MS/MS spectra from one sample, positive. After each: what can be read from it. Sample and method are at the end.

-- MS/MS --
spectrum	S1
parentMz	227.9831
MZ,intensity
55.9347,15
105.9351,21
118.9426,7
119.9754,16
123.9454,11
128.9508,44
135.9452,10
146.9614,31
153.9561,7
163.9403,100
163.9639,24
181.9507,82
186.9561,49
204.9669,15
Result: Reads as inorganic or metal-containing ion. Estimated probability 0.80. Observed at 12.3 min.

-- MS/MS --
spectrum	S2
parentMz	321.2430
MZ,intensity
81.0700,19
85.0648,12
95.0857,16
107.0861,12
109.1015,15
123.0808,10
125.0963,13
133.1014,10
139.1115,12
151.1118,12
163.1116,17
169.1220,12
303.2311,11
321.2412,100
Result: C20H33O3+; most likely C20H32O3 as [M+H]+. No structure assigned. Estimated probability 0.72. Observed at 7.2 min.
Peak assignments: m/z 81.0700 C6H9+ | m/z 85.0648 C5H9O+ | m/z 95.0857 C7H11+ | m/z 107.0861 C8H11+ | m/z 109.1015 C8H13+ | m/z 123.0808 C8H11O+ | m/z 125.0963 C8H13O+ | m/z 133.1014 C10H13+ | m/z 139.1115 C9H15O+ | m/z 151.1118 C10H15O+ | m/z 163.1116 C11H15O+ | m/z 169.1220 C10H17O2+ | m/z 303.2311 C20H31O2+ (loss of H2O) | m/z 321.2412 C20H33O3+ (precursor)

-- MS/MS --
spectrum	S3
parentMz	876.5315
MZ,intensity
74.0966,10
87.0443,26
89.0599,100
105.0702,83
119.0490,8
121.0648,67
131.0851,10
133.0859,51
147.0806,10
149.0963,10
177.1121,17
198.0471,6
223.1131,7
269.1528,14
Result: C44H78NO16+; most likely C44H74O16 as [M+NH4]+. No structure assigned. Estimated probability 0.74. Observed at 6.9 min.
Peak assignments: m/z 87.0443 C4H7O2+ | m/z 89.0599 C4H9O2+ | m/z 105.0702 C8H9+ | m/z 119.0490 C8H7O+ | m/z 121.0648 C8H9O+ | m/z 131.0851 C10H11+ | m/z 133.0859 C6H13O3+ | m/z 147.0806 C10H11O+ | m/z 149.0963 C10H13O+ | m/z 177.1121 C8H17O4+ | m/z 223.1131 C16H15O+ | m/z 269.1528 C18H21O2+

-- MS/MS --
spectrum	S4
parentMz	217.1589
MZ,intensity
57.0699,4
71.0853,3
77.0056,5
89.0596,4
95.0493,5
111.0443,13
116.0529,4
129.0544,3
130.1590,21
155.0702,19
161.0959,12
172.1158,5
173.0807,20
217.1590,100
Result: Best ion formula, uncertain: C15H21O+. Observed at 7.8 min.

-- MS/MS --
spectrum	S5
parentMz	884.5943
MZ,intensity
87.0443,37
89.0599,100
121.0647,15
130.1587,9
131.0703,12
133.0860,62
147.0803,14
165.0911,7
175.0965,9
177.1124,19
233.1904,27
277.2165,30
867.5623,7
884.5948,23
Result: C44H86NO16+; most likely C44H82O16 as [M+NH4]+. No structure assigned. Estimated probability 0.71. Observed at 10.4 min.
Structure candidates for C44H82O16 [M+NH4]+, most likely first: CC(C)(C)CC(C)(C)c1ccc(OCCOCCOCCOCCOCCOCCOCCOCCOCCOCCOCCOCCOCCOCCOCCO)cc1 (0.34) | none of these (0.66)
Peak assignments: m/z 87.0443 C4H7O2+ | m/z 89.0599 C4H9O2+ | m/z 121.0647 C8H9O+ | m/z 131.0703 C6H11O3+ | m/z 133.0860 C6H13O3+ | m/z 147.0803 C10H11O+ | m/z 165.0911 C10H13O2+ | m/z 175.0965 C8H15O4+ | m/z 177.1124 C8H17O4+ | m/z 233.1904 C16H25O+ | m/z 277.2165 C18H29O2+ | m/z 884.5948 C44H86NO16+ (precursor)

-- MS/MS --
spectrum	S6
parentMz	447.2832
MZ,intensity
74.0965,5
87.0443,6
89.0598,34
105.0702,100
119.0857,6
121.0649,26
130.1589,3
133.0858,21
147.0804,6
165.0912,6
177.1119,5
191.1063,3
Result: Fragments with one fitting formula: 119.0857 C9H11+, 105.0702 C8H9+, 89.0598 C4H9O2+, 87.0443 C4H7O2+. Often a marker: 89.0598 (polyethylene glycol unit); isomers are possible. Observed at 6.9 min.

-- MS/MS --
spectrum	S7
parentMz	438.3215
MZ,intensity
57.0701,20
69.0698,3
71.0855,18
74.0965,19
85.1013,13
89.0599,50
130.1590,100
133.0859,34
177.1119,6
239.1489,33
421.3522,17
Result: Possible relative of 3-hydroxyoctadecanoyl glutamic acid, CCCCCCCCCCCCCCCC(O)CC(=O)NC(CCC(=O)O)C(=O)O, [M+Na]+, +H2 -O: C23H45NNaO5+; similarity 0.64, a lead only. Candidate ion formulas, none certain: C25H44NO5+ (score 0.58, explains 85%). If C25H44NO5+: fragment formulas: 85.1013 C6H13+, 71.0855 C5H11+, 57.0701 C4H9+. Observed at 7.2 min.

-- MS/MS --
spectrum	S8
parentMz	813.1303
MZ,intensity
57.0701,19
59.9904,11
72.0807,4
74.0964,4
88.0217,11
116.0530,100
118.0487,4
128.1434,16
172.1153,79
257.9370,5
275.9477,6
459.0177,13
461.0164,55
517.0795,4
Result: Fragments with one fitting formula: 128.1434 C8H18N+, 57.0701 C4H9+. Observed at 10.1 min.

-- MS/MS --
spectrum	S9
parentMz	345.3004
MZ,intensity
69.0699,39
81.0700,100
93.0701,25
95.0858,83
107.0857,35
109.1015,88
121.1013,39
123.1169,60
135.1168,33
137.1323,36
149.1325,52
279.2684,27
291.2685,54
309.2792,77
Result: C20H41O4+; most likely C20H40O4 as [M+H]+. No structure assigned. Estimated probability 0.88. Observed at 7.0 min.
Peak assignments: m/z 69.0699 C5H9+ | m/z 81.0700 C6H9+ | m/z 93.0701 C7H9+ | m/z 95.0858 C7H11+ | m/z 107.0857 C8H11+ | m/z 109.1015 C8H13+ | m/z 121.1013 C9H13+ | m/z 123.1169 C9H15+ | m/z 135.1168 C10H15+ | m/z 137.1323 C10H17+ | m/z 149.1325 C11H17+ | m/z 279.2684 C19H35O+ (loss of CH6O3) | m/z 291.2685 C20H35O+ (loss of 3 H2O) | m/z 309.2792 C20H37O2+ (loss of 2 H2O)

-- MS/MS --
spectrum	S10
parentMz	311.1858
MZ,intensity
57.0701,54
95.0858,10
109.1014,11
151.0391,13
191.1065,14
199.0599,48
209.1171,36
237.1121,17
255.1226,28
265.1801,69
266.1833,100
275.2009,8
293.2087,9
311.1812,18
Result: C17H27O5+; most likely C17H26O5 as [M+H]+. No structure assigned. Estimated probability 0.80. Observed at 7.1 min.
Peak assignments: m/z 57.0701 C4H9+ | m/z 95.0858 C7H11+ | m/z 109.1014 C8H13+ | m/z 151.0391 C8H7O3+ | m/z 191.1065 C12H15O2+ | m/z 199.0599 C9H11O5+ | m/z 209.1171 C12H17O3+ | m/z 237.1121 C13H17O4+ (loss of C4H10O) | m/z 255.1226 C13H19O5+ (loss of C4H8) | m/z 265.1801 C16H25O3+ (loss of CH2O2)

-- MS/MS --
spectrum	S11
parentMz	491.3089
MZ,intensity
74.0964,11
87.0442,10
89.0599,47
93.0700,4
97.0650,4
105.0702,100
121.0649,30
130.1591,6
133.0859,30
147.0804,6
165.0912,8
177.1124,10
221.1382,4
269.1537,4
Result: Fragments with one fitting formula: 130.1591 C8H20N+, 105.0702 C8H9+, 89.0599 C4H9O2+, 87.0442 C4H7O2+, 74.0964 C4H12N+. Often a marker: 89.0599 (polyethylene glycol unit); isomers are possible. Observed at 6.9 min.

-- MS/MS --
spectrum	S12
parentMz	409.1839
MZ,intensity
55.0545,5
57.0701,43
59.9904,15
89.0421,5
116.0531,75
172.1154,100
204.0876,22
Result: Fragments with one fitting formula: 57.0701 C4H9+, 55.0545 C4H7+. Observed at 9.2 min.

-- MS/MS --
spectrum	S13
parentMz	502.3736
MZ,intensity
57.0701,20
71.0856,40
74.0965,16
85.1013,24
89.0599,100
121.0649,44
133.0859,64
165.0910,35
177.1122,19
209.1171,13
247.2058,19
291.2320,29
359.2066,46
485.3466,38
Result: Tentatively CCCCCCCCCc1ccc(OCCOCCOCCOCCOCCOCCO)cc1 or a related isomer (C27H48O7, [M+NH4]+). Class: Benzene and substituted derivatives. Estimated probability 0.51. Observed at 9.0 min.
Structure candidates for C27H48O7 [M+NH4]+, most likely first: CCCCCCC(C)(C)c1ccc(OCCOCCOCCOCCOCCOCCO)cc1 (0.21) | CCCCCCCCCc1ccc(OCCOCCOCCOCCOCCOCCO)cc1 (0.14) | none of these (0.65)
Peak assignments: m/z 57.0701 C4H9+ | m/z 71.0856 C5H11+ | m/z 85.1013 C6H13+ | m/z 121.0649 C8H9O+ | m/z 165.0910 C10H13O2+ | m/z 209.1171 C12H17O3+ | m/z 247.2058 C17H27O+ | m/z 359.2066 C18H31O7+ | m/z 485.3466 C27H49O7+ (loss of NH3)

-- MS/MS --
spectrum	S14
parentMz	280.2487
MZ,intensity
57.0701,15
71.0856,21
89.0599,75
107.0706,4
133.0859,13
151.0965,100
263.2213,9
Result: Tentatively 2-[2-(2-octoxyethoxy)ethoxy]ethanol, CCCCCCCCOCCOCCOCCO or a related isomer (C14H30O4, [M+NH4]+). Estimated probability 0.52. Observed at 6.9 min.
Structure candidates for C14H30O4 [M+NH4]+, most likely first: 2-[2-(2-octoxyethoxy)ethoxy]ethanol, CCCCCCCCOCCOCCOCCO (0.43) | none of these (0.57)
Peak assignments: m/z 57.0701 C4H9+ | m/z 71.0856 C5H11+ | m/z 151.0965 C6H15O4+ | m/z 263.2213 C14H31O4+ (loss of NH3)

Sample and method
Source given for the study: Cyanobacteria
Acquired on: Q Exactive
Preparation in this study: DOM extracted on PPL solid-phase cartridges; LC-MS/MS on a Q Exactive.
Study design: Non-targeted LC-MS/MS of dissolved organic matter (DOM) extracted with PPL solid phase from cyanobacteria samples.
Material: dissolved organic matter PPL extract
Extract: PPL solid phase extraction
Project: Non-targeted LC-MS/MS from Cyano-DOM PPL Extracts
